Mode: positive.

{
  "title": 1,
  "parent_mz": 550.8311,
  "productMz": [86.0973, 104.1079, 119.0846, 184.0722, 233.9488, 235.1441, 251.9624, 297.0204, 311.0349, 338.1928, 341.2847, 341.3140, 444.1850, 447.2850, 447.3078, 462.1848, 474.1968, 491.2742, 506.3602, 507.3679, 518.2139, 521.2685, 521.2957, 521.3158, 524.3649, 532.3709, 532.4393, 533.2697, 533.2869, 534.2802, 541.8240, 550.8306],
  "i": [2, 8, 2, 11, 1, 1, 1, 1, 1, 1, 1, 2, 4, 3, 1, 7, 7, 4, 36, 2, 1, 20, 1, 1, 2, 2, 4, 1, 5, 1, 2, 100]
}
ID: Small ions: 104.1079 C5H14NO+, 86.0973 C5H12N+. RT = 2.4 min

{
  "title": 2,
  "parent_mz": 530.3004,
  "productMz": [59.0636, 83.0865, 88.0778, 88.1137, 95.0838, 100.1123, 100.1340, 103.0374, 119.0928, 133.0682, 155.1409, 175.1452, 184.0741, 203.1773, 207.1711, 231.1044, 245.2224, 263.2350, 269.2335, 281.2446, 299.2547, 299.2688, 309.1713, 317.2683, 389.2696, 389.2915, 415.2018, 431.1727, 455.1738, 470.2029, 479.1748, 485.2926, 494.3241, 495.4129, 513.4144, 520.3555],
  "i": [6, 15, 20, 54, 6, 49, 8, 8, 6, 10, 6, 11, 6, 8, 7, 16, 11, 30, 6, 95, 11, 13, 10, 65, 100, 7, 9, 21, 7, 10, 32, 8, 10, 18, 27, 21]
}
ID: Losses from the precursor: HCl to 494.3241. Small ions: 100.1123 C6H14N+, 83.0865 C6H11+. RT = 1.3 min

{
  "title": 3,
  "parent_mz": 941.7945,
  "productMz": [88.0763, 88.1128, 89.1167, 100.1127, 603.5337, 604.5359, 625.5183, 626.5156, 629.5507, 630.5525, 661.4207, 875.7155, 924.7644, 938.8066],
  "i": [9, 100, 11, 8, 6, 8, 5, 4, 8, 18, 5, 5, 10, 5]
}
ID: Small ions: 100.1127 C6H14N+, 88.1128 C5H14N+, 88.0763 C4H10NO+. RT = 10.0 min

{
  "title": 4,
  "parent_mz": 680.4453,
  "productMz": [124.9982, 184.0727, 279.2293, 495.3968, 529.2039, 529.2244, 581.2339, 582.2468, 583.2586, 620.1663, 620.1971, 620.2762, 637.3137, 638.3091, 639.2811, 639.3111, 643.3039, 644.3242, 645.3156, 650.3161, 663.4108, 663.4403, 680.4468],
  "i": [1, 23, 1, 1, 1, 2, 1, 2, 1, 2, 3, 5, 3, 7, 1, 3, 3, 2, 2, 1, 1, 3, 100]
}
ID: Ion formula probably C34H67NO10P+. A better scan would help confirm this. RT = 2.6 min

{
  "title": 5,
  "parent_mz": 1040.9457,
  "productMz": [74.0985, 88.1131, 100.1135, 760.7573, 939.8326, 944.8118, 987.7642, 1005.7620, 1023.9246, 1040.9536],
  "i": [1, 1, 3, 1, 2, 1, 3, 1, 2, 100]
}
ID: Losses from the precursor: NH3 to 1023.9246. Small ions: 88.1131 C5H14N+. RT = 11.1 min

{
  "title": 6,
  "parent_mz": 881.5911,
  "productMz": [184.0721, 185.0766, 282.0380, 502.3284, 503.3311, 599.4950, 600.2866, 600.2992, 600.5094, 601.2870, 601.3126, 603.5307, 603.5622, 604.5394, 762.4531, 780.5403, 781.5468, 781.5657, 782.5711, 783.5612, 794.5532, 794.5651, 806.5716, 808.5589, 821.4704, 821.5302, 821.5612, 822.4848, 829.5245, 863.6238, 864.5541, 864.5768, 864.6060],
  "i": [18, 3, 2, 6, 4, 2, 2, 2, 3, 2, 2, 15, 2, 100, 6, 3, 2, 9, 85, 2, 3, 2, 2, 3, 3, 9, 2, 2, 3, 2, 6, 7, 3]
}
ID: Ion formula probably C45H87NO13P+. What was isolated is the M+1 isotope of that ion. RT = 5.9 min

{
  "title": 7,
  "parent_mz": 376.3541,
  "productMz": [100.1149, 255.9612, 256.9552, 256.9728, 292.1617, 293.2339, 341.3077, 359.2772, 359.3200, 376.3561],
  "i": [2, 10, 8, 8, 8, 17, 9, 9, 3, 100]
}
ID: Ion formula probably C23H47NNaO+. This ion alone may not settle the call. RT = 5.0 min

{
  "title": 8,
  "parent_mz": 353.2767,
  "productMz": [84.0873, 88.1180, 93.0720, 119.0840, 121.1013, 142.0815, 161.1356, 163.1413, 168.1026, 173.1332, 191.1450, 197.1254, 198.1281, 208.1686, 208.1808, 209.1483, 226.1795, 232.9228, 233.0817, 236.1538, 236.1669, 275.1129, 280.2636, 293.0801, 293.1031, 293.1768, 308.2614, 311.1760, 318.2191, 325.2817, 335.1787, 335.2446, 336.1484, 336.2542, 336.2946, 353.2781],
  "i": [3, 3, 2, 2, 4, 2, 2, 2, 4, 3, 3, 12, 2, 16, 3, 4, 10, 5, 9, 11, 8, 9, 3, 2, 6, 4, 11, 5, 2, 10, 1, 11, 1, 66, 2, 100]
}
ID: Losses from the precursor: CO to 325.2817. Small ions: 121.1013 C9H13+. RT = 0.5 min

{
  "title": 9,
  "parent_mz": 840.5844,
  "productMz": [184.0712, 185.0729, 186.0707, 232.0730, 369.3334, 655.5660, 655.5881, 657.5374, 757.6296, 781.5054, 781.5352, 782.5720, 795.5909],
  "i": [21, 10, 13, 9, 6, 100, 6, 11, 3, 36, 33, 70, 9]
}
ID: Probably PC O-40:7, C48H84NO7P, as [M+Na]+. This ion alone may not settle the call. RT = 6.6 min.
Peaks: 781.5352 = C45H77NNaO6P+•

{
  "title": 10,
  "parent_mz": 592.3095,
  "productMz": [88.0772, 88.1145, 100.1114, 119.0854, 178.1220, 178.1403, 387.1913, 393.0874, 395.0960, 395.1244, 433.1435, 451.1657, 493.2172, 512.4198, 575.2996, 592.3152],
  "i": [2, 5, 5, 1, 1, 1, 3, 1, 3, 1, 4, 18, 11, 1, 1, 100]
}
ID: Small ions: 119.0854 C9H11+, 100.1114 C6H14N+. RT = 0.8 min

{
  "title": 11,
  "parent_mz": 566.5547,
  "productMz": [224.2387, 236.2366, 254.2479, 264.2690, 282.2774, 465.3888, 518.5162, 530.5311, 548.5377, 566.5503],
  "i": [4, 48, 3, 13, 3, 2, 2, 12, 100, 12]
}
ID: Ion formula C36H72NO3+; adduct and structure open. RT = 7.4 min

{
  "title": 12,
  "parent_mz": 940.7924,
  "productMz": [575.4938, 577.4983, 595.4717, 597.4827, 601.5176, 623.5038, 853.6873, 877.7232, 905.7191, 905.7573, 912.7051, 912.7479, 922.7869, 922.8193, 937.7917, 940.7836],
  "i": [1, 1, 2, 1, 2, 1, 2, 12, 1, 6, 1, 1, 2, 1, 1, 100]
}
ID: Losses from the precursor: H2O to 922.7869, H2O + NH3 to 905.7573. RT = 8.9 min

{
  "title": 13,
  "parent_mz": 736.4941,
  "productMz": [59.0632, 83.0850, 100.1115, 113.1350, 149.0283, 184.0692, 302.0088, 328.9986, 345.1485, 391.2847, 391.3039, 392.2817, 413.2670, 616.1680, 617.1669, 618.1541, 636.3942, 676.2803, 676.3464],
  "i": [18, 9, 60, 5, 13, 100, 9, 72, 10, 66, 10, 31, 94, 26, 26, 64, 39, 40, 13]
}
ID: Small ions: 100.1115 C6H14N+, 83.0850 C6H11+. RT = 4.0 min

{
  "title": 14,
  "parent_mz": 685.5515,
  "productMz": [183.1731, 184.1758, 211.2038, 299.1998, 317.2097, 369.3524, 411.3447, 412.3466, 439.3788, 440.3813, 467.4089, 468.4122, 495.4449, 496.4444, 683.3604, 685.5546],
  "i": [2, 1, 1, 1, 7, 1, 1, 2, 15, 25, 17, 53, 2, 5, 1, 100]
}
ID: Ion formula C45H74NaO3+; adduct and structure open. This ion alone may not settle the call. RT = 9.0 min

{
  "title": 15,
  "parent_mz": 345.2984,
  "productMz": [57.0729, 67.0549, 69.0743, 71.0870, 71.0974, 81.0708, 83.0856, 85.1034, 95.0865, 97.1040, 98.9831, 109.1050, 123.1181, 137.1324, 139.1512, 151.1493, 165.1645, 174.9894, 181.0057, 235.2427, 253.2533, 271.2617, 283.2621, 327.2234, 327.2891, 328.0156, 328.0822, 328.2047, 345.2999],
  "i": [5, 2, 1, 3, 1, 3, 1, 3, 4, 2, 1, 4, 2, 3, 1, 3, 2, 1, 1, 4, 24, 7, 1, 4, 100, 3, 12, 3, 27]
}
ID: Tentatively the lipid MG 17:0 (C20H40O4, [M+H]+). RT = 3.1 min.
Peaks: 345.2999 = C20H41O4+ (precursor); 327.2891 = C20H39O3+ (loss of H2O); 253.2533 = C17H33O+ (loss of C3H8O3)

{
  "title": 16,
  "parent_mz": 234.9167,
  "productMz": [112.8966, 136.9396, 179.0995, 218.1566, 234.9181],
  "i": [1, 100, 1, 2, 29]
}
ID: Likely inorganic or metal-containing ion. RT = 0.4 min

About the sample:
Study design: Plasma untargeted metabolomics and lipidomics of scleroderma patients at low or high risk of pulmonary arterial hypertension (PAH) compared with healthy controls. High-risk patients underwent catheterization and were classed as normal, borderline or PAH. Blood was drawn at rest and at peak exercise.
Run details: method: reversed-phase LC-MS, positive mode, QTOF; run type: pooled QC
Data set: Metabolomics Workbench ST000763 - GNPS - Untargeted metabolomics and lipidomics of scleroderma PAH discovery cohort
